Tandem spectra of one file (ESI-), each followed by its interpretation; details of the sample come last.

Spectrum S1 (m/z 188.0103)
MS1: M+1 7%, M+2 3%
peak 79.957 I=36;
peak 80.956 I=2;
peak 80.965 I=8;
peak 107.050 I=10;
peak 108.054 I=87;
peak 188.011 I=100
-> Composition C7H7O4S-; not identified further. What was isolated is the M+1 isotope of that ion. It comes off at 143 s.

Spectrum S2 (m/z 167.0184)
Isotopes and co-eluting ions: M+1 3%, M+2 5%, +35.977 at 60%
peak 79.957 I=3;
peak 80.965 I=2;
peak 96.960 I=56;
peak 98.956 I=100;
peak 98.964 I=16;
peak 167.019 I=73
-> Likely inorganic or metal-containing ion. It comes off at 161 s.

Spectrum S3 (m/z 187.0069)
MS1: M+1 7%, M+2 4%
peak 79.957 I=28;
peak 80.965 I=7 (HO3S-);
peak 107.050 I=85 (C7H7O- (piece *Oc1ccc(C)cc1));
peak 187.007 I=100 (C7H7O4S- (precursor))
-> Likely p-Cresol sulfate, Cc1ccc(OS(=O)(=O)O)cc1 (C7H8O4S, [M-H]-). Class: Organic sulfuric acids and derivatives. It comes off at 147 s.
Chance of each structure for C7H8O4S [M-H]-: p-Cresol sulfate, Cc1ccc(OS(=O)(=O)O)cc1 74% | o-cresol sulfate, Cc1ccccc1OS(=O)(=O)O 5% | something else 21%

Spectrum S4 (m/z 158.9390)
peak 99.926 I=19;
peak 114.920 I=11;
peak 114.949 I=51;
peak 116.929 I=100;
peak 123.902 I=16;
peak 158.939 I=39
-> Likely inorganic or metal-containing ion. It comes off at 181 s.

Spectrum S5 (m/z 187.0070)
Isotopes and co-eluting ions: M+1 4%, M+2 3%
peak 79.957 I=20;
peak 80.965 I=5 (HO3S-);
peak 107.050 I=65 (C7H7O- (piece *Oc1ccc(C)cc1));
peak 187.007 I=100 (C7H7O4S- (precursor))
-> Likely p-Cresol sulfate, Cc1ccc(OS(=O)(=O)O)cc1 (C7H8O4S, [M-H]-). It comes off at 155 s.
Chance of each structure for C7H8O4S [M-H]-: p-Cresol sulfate, Cc1ccc(OS(=O)(=O)O)cc1 74% | o-cresol sulfate, Cc1ccccc1OS(=O)(=O)O 5% | something else 21%

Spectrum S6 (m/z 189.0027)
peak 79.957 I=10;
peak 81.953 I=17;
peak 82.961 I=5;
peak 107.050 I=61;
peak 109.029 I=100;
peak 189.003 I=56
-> No formula scored well. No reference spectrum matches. The spectrum may be mixed. It comes off at 144 s.

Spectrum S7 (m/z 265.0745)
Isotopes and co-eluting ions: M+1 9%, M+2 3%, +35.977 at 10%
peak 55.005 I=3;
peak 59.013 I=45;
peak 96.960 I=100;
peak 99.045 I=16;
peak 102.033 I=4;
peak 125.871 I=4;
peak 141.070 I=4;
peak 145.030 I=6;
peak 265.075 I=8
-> Candidate ion formulas, none certain: C10H17O6S- (76% of fragment height). The first would be C10H18O6S as [M-H]-. If C10H17O6S-: fragment formulas: 145.030 C9H5O2-, 99.045 C5H7O2-, 96.960 HO4S-, 59.013 C2H3O2-. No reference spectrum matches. It comes off at 171 s.

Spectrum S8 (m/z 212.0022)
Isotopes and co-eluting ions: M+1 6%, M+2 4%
peak 69.079 I=2;
peak 79.957 I=60;
peak 80.965 I=34 (HO3S-);
peak 132.045 I=68 (C8H6NO- (SO3 lost));
peak 203.933 I=2;
peak 212.002 I=100 (C8H6NO4S- (precursor))
-> [M-H]- of C8H7NO4S; best candidate, uncertain: Indoxyl sulfate, O=S(=O)(O)Oc1c[nH]c2ccccc12. It comes off at 168 s.
Chance of each structure for C8H7NO4S [M-H]-: Indoxyl sulfate, O=S(=O)(O)Oc1c[nH]c2ccccc12 65% | O=S(=O)(O)Oc1ccc2[nH]ccc2c1 (in silico) 3% | something else 32%

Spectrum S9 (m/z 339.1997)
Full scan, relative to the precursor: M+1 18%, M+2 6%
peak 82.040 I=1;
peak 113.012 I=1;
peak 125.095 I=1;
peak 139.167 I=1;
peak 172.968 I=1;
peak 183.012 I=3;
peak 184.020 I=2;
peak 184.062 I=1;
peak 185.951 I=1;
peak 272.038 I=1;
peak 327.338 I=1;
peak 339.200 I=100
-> Tentative composition C19H31O3S-. It comes off at 186 s.

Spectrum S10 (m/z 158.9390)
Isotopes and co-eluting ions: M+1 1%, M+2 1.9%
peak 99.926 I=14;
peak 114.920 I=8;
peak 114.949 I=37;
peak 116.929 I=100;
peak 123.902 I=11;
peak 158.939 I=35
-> Likely inorganic or metal-containing ion. It comes off at 174 s.

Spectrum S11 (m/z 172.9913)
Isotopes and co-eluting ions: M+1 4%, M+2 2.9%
peak 79.957 I=13;
peak 93.034 I=82 (C6H5O- (SO3 lost));
peak 172.991 I=100 (C6H5O4S- (precursor))
-> [M-H]- of C6H6O4S; best candidate, uncertain: Phenylsulfate, O=S(=O)(O)Oc1ccccc1. Class: Organic sulfuric acids and derivatives. It comes off at 151 s.
Chance of each structure for C6H6O4S [M-H]-: Phenylsulfate, O=S(=O)(O)Oc1ccccc1 56% | O-phenolsulfonic acid, O=S(=O)(O)c1ccccc1O 14% | m-Phenolsulfonic acid, O=S(=O)(O)c1cccc(O)c1 5% | something else 25%

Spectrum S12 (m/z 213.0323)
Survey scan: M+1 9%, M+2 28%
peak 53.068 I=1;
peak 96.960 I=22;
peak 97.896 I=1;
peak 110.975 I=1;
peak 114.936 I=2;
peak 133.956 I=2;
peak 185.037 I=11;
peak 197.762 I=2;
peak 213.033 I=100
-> Reads as copper adduct ion (CuC8H15ONa-). It comes off at 187 s.

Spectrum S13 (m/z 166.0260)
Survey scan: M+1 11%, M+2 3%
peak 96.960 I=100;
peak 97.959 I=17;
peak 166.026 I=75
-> Likely formula C5H10O4S ([M-H]-, ion C5H9O4S-). Class: Organic sulfuric acids and derivatives. What was isolated is the M+1 isotope of that ion. It comes off at 158 s.

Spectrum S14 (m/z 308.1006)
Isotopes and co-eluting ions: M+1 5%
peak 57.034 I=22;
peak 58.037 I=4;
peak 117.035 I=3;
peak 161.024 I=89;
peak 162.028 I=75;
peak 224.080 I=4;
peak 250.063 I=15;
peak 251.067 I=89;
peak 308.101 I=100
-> Composition C19H15O4-; not identified further. What was isolated is the M+1 isotope of that ion. It comes off at 186 s.

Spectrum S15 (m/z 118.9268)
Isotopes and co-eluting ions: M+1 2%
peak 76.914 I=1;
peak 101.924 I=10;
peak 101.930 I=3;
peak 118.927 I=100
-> Likely inorganic or metal-containing ion. This scan alone may not settle the call. It comes off at 126 s.

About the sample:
Sample origin: Mus musculus
Acquired on: Thermo Exactive Plus Orbitrap
Study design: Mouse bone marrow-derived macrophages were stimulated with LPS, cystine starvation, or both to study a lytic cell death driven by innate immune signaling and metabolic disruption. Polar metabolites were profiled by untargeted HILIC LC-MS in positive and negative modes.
This injection: material: bone marrow-derived macrophages; method: HILIC, negative mode; time: 9 h; genotype: wild type; treatment: cystine starvation plus LPS
Title: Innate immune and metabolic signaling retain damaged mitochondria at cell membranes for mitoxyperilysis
